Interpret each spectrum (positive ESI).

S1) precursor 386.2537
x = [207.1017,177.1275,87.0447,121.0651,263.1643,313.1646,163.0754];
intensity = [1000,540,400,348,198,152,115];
Likely Cc1cc(CCC(=O)OCCOCCOCCO)cc(C(C)(C)C)c1O (C20H32O6, [M+NH4]+). RT 6.4 min.
Candidates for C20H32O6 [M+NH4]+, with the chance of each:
  80% Cc1cc(CCC(=O)OCCOCCOCCO)cc(C(C)(C)C)c1O
  20% none of these

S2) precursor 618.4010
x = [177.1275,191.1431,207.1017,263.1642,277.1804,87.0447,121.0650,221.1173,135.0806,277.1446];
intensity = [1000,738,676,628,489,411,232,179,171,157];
Peaks explained: 277.1804 C17H25O3+, 207.1017 C12H15O3+, 191.1431 C13H19O+, 177.1275 C12H17O+, 121.0650 C8H9O+, 87.0447 C4H7O2+. Ion C35H56NO8+, likely [M+NH4]+ of C35H52O8; structure open. RT 6.4 min.
Candidates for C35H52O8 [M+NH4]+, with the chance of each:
  6% COc1c(C)cc(CCC(=O)OCCOCCOCCOC(=O)CCc2cc(C)c(O)c(C(C)(C)C)c2)cc1C(C)(C)C
  5% CCC(C)(C)c1cc(CCC(=O)OCCOCCOCCOC(=O)CCc2cc(C)c(O)c(C(C)(C)C)c2)cc(C)c1O (in silico)
  3% Cc1cc(CCC(=O)OCCOCCOCCOC(=O)CCc2cc(C(C)(C)C)c(O)c(C)c2C)cc(C(C)(C)C)c1O (in silico)
  86% none of these

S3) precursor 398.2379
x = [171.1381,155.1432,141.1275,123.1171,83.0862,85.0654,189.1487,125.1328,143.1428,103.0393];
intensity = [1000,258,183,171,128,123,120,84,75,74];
Ion formula probably C17H36NO9+. RT 6.4 min.

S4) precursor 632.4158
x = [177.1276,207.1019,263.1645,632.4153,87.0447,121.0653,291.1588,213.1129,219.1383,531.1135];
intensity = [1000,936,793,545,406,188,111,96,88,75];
Ion C36H58NO8+, likely [M+NH4]+ of C36H54O8; structure open. RT 6.4 min.
Candidates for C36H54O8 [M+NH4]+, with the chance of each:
  16% Cc1cc(CCC(=O)OCCOCCCCOCCOC(=O)CCc2cc(C)c(O)c(C(C)(C)C)c2)cc(C(C)(C)C)c1O (in silico)
  84% none of these

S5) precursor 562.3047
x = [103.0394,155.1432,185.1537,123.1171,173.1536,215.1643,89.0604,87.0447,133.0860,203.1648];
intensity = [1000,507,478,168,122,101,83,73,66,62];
Small ions: 123.1171 C9H15+, 103.0394 C4H7O3+, 89.0604 C4H9O2+, 87.0447 C4H7O2+. No formula scored well. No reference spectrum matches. RT 6.5 min.

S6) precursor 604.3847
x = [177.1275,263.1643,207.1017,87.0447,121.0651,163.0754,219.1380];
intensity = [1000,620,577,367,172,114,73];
Likely Cc1cc(CCC(=O)OCCOCCOCCOC(=O)CCc2cc(C)c(O)c(C(C)(C)C)c2)cc(C(C)(C)C)c1O (C34H50O8, [M+NH4]+). Class: Benzene and substituted derivatives. RT 6.5 min.
Candidates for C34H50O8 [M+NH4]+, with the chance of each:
  85% Cc1cc(CCC(=O)OCCOCCOCCOC(=O)CCc2cc(C)c(O)c(C(C)(C)C)c2)cc(C(C)(C)C)c1O
  15% none of these

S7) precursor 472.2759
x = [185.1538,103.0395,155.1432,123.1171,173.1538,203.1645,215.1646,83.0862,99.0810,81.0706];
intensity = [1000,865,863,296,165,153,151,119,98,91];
Fragments: 185.1538 C11H21O2+, 103.0395 C4H7O3+. Ion C20H42NO11+, likely [M+NH4]+ of C20H38O11; structure open. RT 6.5 min.

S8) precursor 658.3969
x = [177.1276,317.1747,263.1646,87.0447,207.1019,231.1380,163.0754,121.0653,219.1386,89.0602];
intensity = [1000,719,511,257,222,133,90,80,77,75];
Peaks explained: 263.1646 C16H23O3+, 177.1276 C12H17O+. Ion formula probably C37H56NO9+. RT 6.5 min.

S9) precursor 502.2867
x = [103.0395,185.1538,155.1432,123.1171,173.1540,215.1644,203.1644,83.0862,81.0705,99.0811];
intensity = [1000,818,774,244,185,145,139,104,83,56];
Ion C21H44NO12+, likely [M+NH4]+ of C21H40O12; structure open. RT 6.5 min.

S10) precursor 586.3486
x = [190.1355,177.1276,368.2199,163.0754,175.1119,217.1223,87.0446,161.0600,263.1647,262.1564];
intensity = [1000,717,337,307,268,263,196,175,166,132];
Small ions: 87.0446 C4H7O2+. No formula scored well. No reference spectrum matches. RT 6.5 min.

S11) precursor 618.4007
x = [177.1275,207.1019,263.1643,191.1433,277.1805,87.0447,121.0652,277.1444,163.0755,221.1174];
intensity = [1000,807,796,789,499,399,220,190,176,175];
Ion C35H56NO8+, likely [M+NH4]+ of C35H52O8; structure open. Class: Benzene and substituted derivatives. RT 6.5 min.
Candidates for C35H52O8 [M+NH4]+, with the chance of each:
  6% COc1c(C)cc(CCC(=O)OCCOCCOCCOC(=O)CCc2cc(C)c(O)c(C(C)(C)C)c2)cc1C(C)(C)C
  5% CCC(C)(C)c1cc(CCC(=O)OCCOCCOCCOC(=O)CCc2cc(C)c(O)c(C(C)(C)C)c2)cc(C)c1O (in silico)
  3% Cc1cc(CCC(=O)OCCOCCOCCOC(=O)CCc2cc(C(C)(C)C)c(O)c(C)c2C)cc(C(C)(C)C)c1O (in silico)
  86% none of these

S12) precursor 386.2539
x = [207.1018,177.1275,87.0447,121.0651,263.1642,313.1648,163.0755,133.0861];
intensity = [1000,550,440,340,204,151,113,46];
Likely Cc1cc(CCC(=O)OCCOCCOCCO)cc(C(C)(C)C)c1O (C20H32O6, [M+NH4]+). Class: Benzene and substituted derivatives. RT 6.5 min.
Candidates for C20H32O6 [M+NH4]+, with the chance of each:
  80% Cc1cc(CCC(=O)OCCOCCOCCO)cc(C(C)(C)C)c1O
  20% none of these

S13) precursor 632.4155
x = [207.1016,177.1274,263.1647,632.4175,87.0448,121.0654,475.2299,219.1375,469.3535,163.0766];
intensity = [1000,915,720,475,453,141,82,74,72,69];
Fragment formulas: 263.1647 C16H23O3+, 177.1274 C12H17O+. Ion C36H58NO8+, likely [M+NH4]+ of C36H54O8; structure open. RT 6.5 min.
Candidates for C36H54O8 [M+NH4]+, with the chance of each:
  16% Cc1cc(CCC(=O)OCCOCCCCOCCOC(=O)CCc2cc(C)c(O)c(C(C)(C)C)c2)cc(C(C)(C)C)c1O (in silico)
  84% none of these

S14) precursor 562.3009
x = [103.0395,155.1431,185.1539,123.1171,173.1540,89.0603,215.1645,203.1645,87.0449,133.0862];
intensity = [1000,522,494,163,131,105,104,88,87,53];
Small ions: 133.0862 C6H13O3+, 123.1171 C9H15+, 103.0395 C4H7O3+, 89.0603 C4H9O2+, 87.0449 C4H7O2+. No formula scored well. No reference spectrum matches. RT 6.6 min.

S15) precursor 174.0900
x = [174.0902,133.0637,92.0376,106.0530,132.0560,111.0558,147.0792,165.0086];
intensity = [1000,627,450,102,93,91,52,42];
Small ions: 132.0560 C7H6N3+. No formula scored well. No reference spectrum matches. RT 6.6 min.

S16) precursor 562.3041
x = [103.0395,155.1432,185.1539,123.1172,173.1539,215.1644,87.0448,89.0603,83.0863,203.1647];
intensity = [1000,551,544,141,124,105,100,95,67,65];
Small ions: 123.1172 C9H15+, 103.0395 C4H7O3+, 89.0603 C4H9O2+, 87.0448 C4H7O2+, 83.0863 C6H11+. Candidate ion formulas, none certain: C27H48NO9S+ (90% of fragment height). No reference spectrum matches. RT 6.6 min.

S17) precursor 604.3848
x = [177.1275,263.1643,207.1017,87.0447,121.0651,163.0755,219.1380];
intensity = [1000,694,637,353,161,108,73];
Likely Cc1cc(CCC(=O)OCCOCCOCCOC(=O)CCc2cc(C)c(O)c(C(C)(C)C)c2)cc(C(C)(C)C)c1O (C34H50O8, [M+NH4]+). Class: Benzene and substituted derivatives. RT 6.6 min.
Candidates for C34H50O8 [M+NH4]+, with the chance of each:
  85% Cc1cc(CCC(=O)OCCOCCOCCOC(=O)CCc2cc(C)c(O)c(C(C)(C)C)c2)cc(C(C)(C)C)c1O
  15% none of these

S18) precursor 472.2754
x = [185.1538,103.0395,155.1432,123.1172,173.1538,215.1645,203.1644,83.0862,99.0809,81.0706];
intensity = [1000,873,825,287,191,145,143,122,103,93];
Fragments: 185.1538 C11H21O2+, 155.1432 C10H19O+, 123.1172 C9H15+, 103.0395 C4H7O3+. Ion C20H42NO11+, likely [M+NH4]+ of C20H38O11; structure open. RT 6.6 min.

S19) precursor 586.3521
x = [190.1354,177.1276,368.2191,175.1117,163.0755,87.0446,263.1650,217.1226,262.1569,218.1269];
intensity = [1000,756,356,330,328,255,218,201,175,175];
Small ions: 87.0446 C4H7O2+. No formula scored well. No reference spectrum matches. RT 6.6 min.

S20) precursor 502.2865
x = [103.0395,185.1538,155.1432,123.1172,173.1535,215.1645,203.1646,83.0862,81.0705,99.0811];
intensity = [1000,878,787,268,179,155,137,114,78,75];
Fragments: 215.1645 C12H23O3+, 185.1538 C11H21O2+, 173.1535 C10H21O2+, 155.1432 C10H19O+, 123.1172 C9H15+, 103.0395 C4H7O3+. Ion C21H44NO12+, likely [M+NH4]+ of C21H40O12; structure open. RT 6.6 min.

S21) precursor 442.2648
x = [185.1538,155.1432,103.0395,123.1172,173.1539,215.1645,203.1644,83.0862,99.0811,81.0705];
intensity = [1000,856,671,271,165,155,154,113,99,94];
Ion C19H40NO10+, likely [M+NH4]+ of C19H36O10; structure open. RT 6.6 min.

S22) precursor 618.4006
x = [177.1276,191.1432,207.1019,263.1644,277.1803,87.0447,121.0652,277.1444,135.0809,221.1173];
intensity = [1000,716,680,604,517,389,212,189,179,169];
Peaks explained: 207.1019 C12H15O3+, 191.1432 C13H19O+, 177.1276 C12H17O+. Ion C35H56NO8+, likely [M+NH4]+ of C35H52O8; structure open. Class: Benzene and substituted derivatives. RT 6.6 min.
Candidates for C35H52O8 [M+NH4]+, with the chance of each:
  6% COc1c(C)cc(CCC(=O)OCCOCCOCCOC(=O)CCc2cc(C)c(O)c(C(C)(C)C)c2)cc1C(C)(C)C
  5% CCC(C)(C)c1cc(CCC(=O)OCCOCCOCCOC(=O)CCc2cc(C)c(O)c(C(C)(C)C)c2)cc(C)c1O (in silico)
  3% Cc1cc(CCC(=O)OCCOCCOCCOC(=O)CCc2cc(C(C)(C)C)c(O)c(C)c2C)cc(C(C)(C)C)c1O (in silico)
  86% none of these

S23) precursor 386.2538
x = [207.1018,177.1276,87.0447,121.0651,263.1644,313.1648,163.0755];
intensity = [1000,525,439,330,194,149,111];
Likely Cc1cc(CCC(=O)OCCOCCOCCO)cc(C(C)(C)C)c1O (C20H32O6, [M+NH4]+). Class: Benzene and substituted derivatives. RT 6.6 min.
Candidates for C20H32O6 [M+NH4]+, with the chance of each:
  80% Cc1cc(CCC(=O)OCCOCCOCCO)cc(C(C)(C)C)c1O
  20% none of these

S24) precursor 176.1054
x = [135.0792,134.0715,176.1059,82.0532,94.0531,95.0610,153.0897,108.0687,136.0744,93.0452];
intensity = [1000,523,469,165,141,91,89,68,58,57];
Small ions: 134.0715 C7H8N3+. No formula scored well. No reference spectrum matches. RT 6.7 min.

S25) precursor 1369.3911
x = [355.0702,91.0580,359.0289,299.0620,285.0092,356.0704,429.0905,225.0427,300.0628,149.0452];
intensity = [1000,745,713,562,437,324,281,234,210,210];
Likely siloxane background ion. RT 6.7 min.

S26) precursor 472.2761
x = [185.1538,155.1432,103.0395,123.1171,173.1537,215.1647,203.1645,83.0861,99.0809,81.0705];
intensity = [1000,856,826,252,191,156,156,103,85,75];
Ion C20H42NO11+, likely [M+NH4]+ of C20H38O11; structure open. RT 6.7 min.

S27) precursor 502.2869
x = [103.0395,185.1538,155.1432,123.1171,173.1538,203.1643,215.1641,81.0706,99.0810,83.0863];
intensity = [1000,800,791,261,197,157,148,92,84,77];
Assigned ions: 185.1538 C11H21O2+, 103.0395 C4H7O3+. Ion C21H44NO12+, likely [M+NH4]+ of C21H40O12; structure open. RT 6.7 min.

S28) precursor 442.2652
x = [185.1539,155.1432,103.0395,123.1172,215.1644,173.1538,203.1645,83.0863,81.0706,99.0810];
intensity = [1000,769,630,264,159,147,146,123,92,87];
Ion C19H40NO10+, likely [M+NH4]+ of C19H36O10; structure open. RT 6.7 min.

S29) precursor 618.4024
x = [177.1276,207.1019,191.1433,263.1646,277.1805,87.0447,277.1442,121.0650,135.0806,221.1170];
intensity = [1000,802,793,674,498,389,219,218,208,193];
Ion C35H56NO8+, likely [M+NH4]+ of C35H52O8; structure open. Class: Benzene and substituted derivatives. RT 6.7 min.
Candidates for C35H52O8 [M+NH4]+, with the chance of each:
  6% COc1c(C)cc(CCC(=O)OCCOCCOCCOC(=O)CCc2cc(C)c(O)c(C(C)(C)C)c2)cc1C(C)(C)C
  5% CCC(C)(C)c1cc(CCC(=O)OCCOCCOCCOC(=O)CCc2cc(C)c(O)c(C(C)(C)C)c2)cc(C)c1O (in silico)
  3% Cc1cc(CCC(=O)OCCOCCOCCOC(=O)CCc2cc(C(C)(C)C)c(O)c(C)c2C)cc(C(C)(C)C)c1O (in silico)
  86% none of these

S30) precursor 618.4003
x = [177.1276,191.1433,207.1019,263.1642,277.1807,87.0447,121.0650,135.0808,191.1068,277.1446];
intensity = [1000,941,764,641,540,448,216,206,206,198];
Ion C35H56NO8+, likely [M+NH4]+ of C35H52O8; structure open. Class: Benzene and substituted derivatives. RT 6.8 min.
Candidates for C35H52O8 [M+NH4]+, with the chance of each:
  6% COc1c(C)cc(CCC(=O)OCCOCCOCCOC(=O)CCc2cc(C)c(O)c(C(C)(C)C)c2)cc1C(C)(C)C
  5% CCC(C)(C)c1cc(CCC(=O)OCCOCCOCCOC(=O)CCc2cc(C)c(O)c(C(C)(C)C)c2)cc(C)c1O (in silico)
  3% Cc1cc(CCC(=O)OCCOCCOCCOC(=O)CCc2cc(C(C)(C)C)c(O)c(C)c2C)cc(C(C)(C)C)c1O (in silico)
  86% none of these

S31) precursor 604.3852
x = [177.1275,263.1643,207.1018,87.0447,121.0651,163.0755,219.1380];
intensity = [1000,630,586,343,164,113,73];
Likely Cc1cc(CCC(=O)OCCOCCOCCOC(=O)CCc2cc(C)c(O)c(C(C)(C)C)c2)cc(C(C)(C)C)c1O (C34H50O8, [M+NH4]+). Class: Benzene and substituted derivatives. RT 6.8 min.
Candidates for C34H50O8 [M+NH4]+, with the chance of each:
  85% Cc1cc(CCC(=O)OCCOCCOCCOC(=O)CCc2cc(C)c(O)c(C(C)(C)C)c2)cc(C(C)(C)C)c1O
  15% none of these

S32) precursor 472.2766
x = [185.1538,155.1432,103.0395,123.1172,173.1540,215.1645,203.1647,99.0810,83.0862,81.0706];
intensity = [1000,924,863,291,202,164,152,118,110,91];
Ion C20H42NO11+, likely [M+NH4]+ of C20H38O11; structure open. RT 6.8 min.

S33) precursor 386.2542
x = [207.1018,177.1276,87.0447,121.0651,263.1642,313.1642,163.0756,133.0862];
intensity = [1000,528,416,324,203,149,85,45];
Main product ions: 207.1018 C12H15O3+, 177.1276 C12H17O+, 163.0756 C10H11O2+, 133.0862 C6H13O3+, 121.0651 C8H9O+, 87.0447 C4H7O2+. Likely Cc1cc(CCC(=O)OCCOCCOCCO)cc(C(C)(C)C)c1O (C20H32O6, [M+NH4]+). RT 6.8 min.
Candidates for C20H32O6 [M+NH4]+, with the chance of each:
  80% Cc1cc(CCC(=O)OCCOCCOCCO)cc(C(C)(C)C)c1O
  20% none of these

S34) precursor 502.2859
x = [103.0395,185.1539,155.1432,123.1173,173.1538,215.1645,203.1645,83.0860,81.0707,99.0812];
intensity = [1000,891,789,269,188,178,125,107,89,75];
Peaks explained: 185.1539 C11H21O2+, 155.1432 C10H19O+, 123.1173 C9H15+, 103.0395 C4H7O3+. Ion C21H44NO12+, likely [M+NH4]+ of C21H40O12; structure open. RT 6.8 min.

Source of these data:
Instrument: Q Exactive
Run type: blank
Dataset: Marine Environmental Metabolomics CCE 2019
